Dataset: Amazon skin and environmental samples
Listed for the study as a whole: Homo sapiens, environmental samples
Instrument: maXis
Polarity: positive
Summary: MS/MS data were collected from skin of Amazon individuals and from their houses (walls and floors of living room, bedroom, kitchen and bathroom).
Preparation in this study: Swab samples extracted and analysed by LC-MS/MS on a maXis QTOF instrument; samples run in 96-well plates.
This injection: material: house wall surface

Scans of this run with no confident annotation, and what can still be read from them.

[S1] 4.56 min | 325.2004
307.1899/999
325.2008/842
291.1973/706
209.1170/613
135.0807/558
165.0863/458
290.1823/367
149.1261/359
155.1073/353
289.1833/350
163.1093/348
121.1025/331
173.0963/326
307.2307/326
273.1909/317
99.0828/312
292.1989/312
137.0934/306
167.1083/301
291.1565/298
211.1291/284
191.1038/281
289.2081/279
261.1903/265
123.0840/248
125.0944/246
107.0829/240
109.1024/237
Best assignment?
Tentative composition C18H29O5+.

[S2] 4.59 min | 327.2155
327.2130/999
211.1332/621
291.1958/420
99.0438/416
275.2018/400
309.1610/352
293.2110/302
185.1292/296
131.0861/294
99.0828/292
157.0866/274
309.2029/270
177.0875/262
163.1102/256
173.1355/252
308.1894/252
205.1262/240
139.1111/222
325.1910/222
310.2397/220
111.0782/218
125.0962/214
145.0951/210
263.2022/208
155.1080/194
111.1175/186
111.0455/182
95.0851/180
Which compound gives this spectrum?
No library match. Tentative formulas, best first: C18H31O5+ (score 0.58, explains 44%). Under C18H31O5+: fragments: 291.1958 C18H27O3+, 263.2022 C17H27O2+, 211.1332 C12H19O3+, 157.0866 C8H13O3+, 139.1111 C9H15O+, 131.0861 C10H11+, 125.0962 C8H13O+, 111.1175 C8H15+, 99.0438 C5H7O2+, 95.0851 C7H11+.

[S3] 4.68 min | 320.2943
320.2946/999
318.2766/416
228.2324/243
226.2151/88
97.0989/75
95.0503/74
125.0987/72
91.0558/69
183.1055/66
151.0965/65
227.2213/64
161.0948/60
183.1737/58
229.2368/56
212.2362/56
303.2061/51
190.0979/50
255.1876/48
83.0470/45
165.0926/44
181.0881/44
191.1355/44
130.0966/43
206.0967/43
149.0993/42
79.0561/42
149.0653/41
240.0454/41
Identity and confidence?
Tentative composition C21H38NO+. This scan alone may not settle the call.

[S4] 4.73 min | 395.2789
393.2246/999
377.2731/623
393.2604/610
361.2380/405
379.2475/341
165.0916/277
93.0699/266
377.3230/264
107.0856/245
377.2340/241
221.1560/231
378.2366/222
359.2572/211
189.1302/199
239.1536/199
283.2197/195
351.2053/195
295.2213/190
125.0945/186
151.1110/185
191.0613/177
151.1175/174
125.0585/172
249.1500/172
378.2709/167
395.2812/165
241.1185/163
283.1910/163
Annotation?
Tentative composition C23H39O5+.

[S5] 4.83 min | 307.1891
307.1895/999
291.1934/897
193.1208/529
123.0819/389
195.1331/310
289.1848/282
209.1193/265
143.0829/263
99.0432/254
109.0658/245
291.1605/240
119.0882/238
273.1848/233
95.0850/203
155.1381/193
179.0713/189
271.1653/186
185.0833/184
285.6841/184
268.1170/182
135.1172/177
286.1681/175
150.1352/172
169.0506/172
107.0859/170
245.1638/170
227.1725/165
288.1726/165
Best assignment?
Tentative composition C18H27O4+. This scan alone may not settle the call.

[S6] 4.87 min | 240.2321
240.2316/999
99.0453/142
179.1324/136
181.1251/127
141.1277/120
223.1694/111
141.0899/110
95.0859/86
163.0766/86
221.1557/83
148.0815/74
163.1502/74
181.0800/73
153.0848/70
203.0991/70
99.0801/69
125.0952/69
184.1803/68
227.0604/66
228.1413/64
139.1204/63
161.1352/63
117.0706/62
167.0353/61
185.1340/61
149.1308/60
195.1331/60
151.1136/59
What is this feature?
Tentative composition C15H30NO+.

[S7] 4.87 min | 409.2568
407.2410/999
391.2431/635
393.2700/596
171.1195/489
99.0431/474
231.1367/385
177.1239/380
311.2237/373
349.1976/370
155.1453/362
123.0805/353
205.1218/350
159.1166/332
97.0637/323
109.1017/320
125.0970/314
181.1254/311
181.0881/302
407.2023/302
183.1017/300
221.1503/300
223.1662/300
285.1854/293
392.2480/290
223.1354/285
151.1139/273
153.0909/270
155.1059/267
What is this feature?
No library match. No formula scored well. Fragments with one fitting formula: 159.1166 C12H15+, 125.0970 C8H13O+, 109.1017 C8H13+.

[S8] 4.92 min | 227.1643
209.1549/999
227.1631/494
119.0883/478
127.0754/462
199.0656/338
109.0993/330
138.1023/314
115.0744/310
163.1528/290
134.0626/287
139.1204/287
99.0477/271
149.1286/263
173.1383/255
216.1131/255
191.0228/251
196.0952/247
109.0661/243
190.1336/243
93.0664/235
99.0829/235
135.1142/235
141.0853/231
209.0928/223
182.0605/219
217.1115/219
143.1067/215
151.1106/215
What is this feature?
The ion is C13H23O3+. Some main peaks are unassigned, so the spectrum may be mixed.

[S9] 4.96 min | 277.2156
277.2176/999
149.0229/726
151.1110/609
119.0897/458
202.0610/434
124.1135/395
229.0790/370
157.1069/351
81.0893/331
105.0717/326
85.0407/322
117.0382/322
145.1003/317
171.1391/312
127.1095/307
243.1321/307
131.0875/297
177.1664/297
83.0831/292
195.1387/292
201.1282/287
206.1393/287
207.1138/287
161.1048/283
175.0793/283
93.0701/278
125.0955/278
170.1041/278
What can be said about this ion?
The ion is C18H29O2+. This scan alone may not settle the call. Some main peaks are unassigned, so the spectrum may be mixed.

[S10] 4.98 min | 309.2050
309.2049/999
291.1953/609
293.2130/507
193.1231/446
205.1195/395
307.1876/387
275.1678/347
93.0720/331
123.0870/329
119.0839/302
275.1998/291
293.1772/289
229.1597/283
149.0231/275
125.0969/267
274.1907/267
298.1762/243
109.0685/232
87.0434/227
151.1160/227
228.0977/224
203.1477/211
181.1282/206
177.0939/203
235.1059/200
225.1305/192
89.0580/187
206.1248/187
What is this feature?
Tentative composition C18H29O4+. This scan alone may not settle the call.

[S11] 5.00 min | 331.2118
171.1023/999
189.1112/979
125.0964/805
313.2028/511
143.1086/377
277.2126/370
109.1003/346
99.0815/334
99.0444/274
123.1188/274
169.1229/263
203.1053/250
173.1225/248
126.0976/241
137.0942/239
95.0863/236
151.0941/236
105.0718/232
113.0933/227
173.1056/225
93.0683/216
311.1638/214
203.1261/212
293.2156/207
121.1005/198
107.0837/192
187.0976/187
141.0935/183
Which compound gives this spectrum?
Ion C17H31O6+, likely [M+H]+ of C17H30O6; structure open.

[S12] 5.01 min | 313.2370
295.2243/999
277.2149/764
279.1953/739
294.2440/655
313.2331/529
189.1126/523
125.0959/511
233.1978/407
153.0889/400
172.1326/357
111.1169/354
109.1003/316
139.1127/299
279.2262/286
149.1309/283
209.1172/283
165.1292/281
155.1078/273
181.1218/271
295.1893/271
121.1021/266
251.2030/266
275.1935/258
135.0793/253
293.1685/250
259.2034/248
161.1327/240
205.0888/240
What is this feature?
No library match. No formula scored well. Neutral losses: 2 H2O to 277.2149. Fragments with one fitting formula: 139.1127 C9H15O+, 121.1021 C9H13+, 111.1169 C8H15+.

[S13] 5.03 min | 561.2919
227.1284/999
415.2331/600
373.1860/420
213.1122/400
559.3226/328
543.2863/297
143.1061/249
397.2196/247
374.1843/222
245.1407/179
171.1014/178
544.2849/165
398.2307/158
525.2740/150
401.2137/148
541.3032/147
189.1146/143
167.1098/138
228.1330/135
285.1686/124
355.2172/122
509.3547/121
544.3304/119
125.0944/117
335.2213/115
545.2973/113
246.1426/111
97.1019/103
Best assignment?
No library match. No formula scored well. Neutral losses: C6H10O4 to 415.2331. Fragments with one fitting formula: 97.1019 C7H13+.

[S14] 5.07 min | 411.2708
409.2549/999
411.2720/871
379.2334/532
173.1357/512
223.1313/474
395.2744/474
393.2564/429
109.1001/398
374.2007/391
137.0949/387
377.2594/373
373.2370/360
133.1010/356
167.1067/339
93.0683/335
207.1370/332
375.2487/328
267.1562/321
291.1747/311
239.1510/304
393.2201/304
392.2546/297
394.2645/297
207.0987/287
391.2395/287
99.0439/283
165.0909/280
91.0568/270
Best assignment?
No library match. No formula scored well. Neutral losses: 2 H2O to 375.2487. Fragments with one fitting formula: 133.1010 C10H13+.

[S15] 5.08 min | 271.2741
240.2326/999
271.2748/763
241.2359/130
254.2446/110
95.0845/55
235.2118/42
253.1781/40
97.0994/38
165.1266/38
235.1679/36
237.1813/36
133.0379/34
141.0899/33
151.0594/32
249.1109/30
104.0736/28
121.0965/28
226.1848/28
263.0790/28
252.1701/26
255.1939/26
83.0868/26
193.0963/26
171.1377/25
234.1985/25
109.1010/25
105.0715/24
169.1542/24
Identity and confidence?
Tentatively putrescine-C12:0, CCCCCCCCCCCC(=O)NCCCCN or a related isomer (C16H34N2O, [M+H]+). This scan alone may not settle the call.
Annotated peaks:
271.2748: C16H35N2O+ precursor
240.2326: C15H30NO+ (CH5N lost)
95.0845: C7H11+

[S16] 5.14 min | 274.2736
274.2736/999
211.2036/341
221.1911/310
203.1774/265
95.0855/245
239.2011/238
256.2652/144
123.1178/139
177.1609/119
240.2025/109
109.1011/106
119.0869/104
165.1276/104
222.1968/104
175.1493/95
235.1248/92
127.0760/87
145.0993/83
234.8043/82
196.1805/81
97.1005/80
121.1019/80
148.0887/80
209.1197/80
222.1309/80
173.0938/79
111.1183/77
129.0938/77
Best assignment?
Tentative composition C16H36NO2+.

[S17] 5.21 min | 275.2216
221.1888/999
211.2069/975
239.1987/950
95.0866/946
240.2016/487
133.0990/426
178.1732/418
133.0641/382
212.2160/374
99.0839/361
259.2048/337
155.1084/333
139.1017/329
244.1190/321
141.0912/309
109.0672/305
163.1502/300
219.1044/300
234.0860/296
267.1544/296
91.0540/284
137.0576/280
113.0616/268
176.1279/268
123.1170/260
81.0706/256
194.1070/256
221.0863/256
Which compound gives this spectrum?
The ion is C15H31O4+.

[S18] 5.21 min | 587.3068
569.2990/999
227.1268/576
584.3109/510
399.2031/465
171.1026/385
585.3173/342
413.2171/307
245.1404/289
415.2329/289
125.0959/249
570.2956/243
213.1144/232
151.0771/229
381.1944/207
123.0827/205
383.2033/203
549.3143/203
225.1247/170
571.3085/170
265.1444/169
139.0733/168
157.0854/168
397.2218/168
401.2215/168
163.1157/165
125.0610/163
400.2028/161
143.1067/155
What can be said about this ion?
Tentative composition C29H47O12+.

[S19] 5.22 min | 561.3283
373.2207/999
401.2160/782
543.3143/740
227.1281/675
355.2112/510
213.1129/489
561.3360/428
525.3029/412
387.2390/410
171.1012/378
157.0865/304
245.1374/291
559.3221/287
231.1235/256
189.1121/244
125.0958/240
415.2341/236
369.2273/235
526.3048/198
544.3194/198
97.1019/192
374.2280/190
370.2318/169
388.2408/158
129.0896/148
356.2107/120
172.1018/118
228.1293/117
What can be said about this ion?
Tentative composition C28H49O11+.
Annotated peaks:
543.3143: C28H47O10+ (H2O lost)
525.3029: C28H45O9+ (2 H2O lost)
415.2341: C21H35O8+
401.2160: C20H33O8+
387.2390: C20H35O7+
373.2207: C19H33O7+
369.2273: C20H33O6+
355.2112: C19H31O6+
245.1374: C12H21O5+
231.1235: C11H19O5+
227.1281: C12H19O4+
213.1129: C11H17O4+
189.1121: C9H17O4+
171.1012: C9H15O3+
157.0865: C8H13O3+
125.0958: C8H13O+
97.1019: C7H13+
